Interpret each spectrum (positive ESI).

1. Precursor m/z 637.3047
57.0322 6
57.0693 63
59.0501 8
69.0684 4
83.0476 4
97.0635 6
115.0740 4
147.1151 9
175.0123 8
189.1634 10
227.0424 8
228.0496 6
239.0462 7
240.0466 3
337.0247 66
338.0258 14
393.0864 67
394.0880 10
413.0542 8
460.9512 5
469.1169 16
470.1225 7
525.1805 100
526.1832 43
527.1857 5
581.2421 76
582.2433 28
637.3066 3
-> Tentative composition C33H51O8P2+. Retention time: 816 s.
Annotated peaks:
- 637.3066 C33H51O8P2+ (precursor)
- 581.2421 C29H43O8P2+ (loss of C4H8)
- 525.1805 C25H35O8P2+
- 469.1169 C21H27O8P2+
- 413.0542 C17H19O8P2+
- 393.0864 C15H23O8P2+
- 239.0462 C11H12O4P+
- 189.1634 C14H21+
- 59.0501 C3H7O+
- 57.0693 C4H9+
Ranked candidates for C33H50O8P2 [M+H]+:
- CC(C)(C)c1ccc(OP2(=O)OCC3(CO2)COP(=O)(Oc2ccc(C(C)(C)C)cc2C(C)(C)C)OC3)c(C(C)(C)C)c1 (44%)
- none of these (56%)

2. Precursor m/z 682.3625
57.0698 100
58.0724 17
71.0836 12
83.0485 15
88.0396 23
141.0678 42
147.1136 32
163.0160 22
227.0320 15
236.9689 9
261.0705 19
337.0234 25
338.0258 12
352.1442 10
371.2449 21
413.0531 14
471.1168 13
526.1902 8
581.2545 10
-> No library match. No formula scored well. Small ions: 88.0396 C3H6NO2+, 57.0698 C4H9+. Retention time: 816 s.

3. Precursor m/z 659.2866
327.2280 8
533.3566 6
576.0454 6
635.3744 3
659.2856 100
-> Tentative composition C33H50NaO8P2+. Another ion of the same compound would help confirm this. Retention time: 816 s.

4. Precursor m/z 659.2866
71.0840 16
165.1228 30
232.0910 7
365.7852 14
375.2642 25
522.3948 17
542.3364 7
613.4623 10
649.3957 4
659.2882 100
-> Tentative composition C33H50NaO8P2+. Another ion of the same compound would help confirm this. Retention time: 816 s.

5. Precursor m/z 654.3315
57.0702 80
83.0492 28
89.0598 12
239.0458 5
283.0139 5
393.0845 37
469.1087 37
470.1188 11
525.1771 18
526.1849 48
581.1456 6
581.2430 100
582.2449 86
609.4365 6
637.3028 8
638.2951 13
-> Ion C33H54NO8P2+, likely [M+NH4]+ of C33H50O8P2; structure open. Retention time: 817 s.
Annotated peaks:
- 637.3028 C33H51O8P2+ (loss of NH3)
- 581.2430 C29H43O8P2+ (loss of C4H11N)
- 526.1849 C25H36O8P2+•
- 525.1771 C25H35O8P2+
- 393.0845 C15H23O8P2+
- 239.0458 C11H12O4P+
- 83.0492 C5H7O+
- 57.0702 C4H9+
Ranked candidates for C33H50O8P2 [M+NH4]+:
- CC(C)(C)c1ccc(OP2(=O)OCC3(CO2)COP(=O)(Oc2ccc(C(C)(C)C)cc2C(C)(C)C)OC3)c(C(C)(C)C)c1 (46%)
- none of these (54%)

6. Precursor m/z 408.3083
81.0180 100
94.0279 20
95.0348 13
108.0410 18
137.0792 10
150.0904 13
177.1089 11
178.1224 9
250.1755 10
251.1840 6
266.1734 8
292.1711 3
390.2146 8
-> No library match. Tentative formulas, best first: C24H42NO4+ 0.28. Small ions: 95.0348 C3H3N4+. Retention time: 817 s.

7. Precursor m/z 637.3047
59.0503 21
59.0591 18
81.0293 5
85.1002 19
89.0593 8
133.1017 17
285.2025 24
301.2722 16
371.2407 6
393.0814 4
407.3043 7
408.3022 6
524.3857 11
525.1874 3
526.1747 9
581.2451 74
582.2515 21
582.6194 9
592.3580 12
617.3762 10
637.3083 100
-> Tentatively CC(C)c1c(C(=O)Nc2ccccc2)c(-c2ccccc2)c(-c2ccc(F)cc2)n1CCC(O)CC(O)CC(=O)OC(C)(C)C (C37H43FN2O5, [M+Na]+). A better scan would help confirm this. Retention time: 818 s.
Annotated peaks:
- 637.3083 C37H43FN2NaO5+ (precursor)
- 582.2515 C33H36FN2NaO5+•
- 581.2451 C33H35FN2NaO5+ (loss of C4H8)
- 85.1002 C6H13+
Ranked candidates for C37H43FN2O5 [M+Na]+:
- CC(C)c1c(C(=O)Nc2ccccc2)c(-c2ccccc2)c(-c2ccc(F)cc2)n1CCC(O)CC(O)CC(=O)OC(C)(C)C (66%)
- none of these (34%)

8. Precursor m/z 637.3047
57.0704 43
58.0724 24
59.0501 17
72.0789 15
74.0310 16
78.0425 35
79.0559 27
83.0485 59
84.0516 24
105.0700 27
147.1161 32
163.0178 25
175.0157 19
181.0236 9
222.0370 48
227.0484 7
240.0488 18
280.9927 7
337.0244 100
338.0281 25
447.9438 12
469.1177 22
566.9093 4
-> Tentative composition C37H43FN2NaO5+. A better scan would help confirm this. Retention time: 818 s.
Annotated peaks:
- 469.1177 C25H19FN2NaO5+
- 240.0488 C11H9N2NaO3+•
- 222.0370 C8H9NNaO5+
- 147.1161 C11H15+
- 83.0485 C5H7O+
- 79.0559 C3H8FO+
- 57.0704 C4H9+

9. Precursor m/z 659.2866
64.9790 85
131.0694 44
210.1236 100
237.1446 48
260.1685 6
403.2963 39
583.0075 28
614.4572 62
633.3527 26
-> Ion C33H50NaO8P2+, likely [M+Na]+ of C33H50O8P2; structure open. Another ion of the same compound would help confirm this. Retention time: 818 s.
Annotated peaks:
- 237.1446 C12H22NaO3+
- 131.0694 C6H11O3+

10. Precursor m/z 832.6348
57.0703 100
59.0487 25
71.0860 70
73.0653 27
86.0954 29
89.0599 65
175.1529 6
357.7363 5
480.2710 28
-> Tentative composition C42H90NO14+. Retention time: 819 s.
Annotated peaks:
- 89.0599 C4H9O2+
- 73.0653 C4H9O+
- 71.0860 C5H11+
- 59.0487 C3H7O+
- 57.0703 C4H9+

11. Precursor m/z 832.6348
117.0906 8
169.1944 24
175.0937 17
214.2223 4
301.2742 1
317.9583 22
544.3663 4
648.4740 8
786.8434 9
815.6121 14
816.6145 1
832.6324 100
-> Tentative composition C42H90NO14+. A better scan would help confirm this. Retention time: 819 s.

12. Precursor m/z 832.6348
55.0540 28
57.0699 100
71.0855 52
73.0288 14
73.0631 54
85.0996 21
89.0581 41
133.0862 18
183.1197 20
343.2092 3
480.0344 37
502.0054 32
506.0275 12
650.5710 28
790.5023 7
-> Tentative composition C42H90NO14+. A better scan would help confirm this. Retention time: 819 s.
Annotated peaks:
- 650.5710 C40H76NO5+
- 133.0862 C6H13O3+
- 73.0288 C3H5O2+
- 71.0855 C5H11+
- 57.0699 C4H9+
- 55.0540 C4H7+

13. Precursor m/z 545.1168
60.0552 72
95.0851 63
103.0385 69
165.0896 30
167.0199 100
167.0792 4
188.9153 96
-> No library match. No formula scored well. Small ions: 103.0385 C4H7O3+, 95.0851 C7H11+. Retention time: 820 s.

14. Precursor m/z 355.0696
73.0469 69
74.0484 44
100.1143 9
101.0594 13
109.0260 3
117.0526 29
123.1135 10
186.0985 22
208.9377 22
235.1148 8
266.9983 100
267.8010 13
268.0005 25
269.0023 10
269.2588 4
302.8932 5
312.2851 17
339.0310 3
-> Likely siloxane background ion. Retention time: 820 s.

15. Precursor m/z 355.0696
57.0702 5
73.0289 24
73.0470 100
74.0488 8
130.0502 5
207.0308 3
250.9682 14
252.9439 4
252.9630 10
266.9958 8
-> Likely siloxane background ion. Retention time: 820 s.

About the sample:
Mass spectrometer: 6545 Q-TOF LC/MS
Sample metadata: run type: blank
Title: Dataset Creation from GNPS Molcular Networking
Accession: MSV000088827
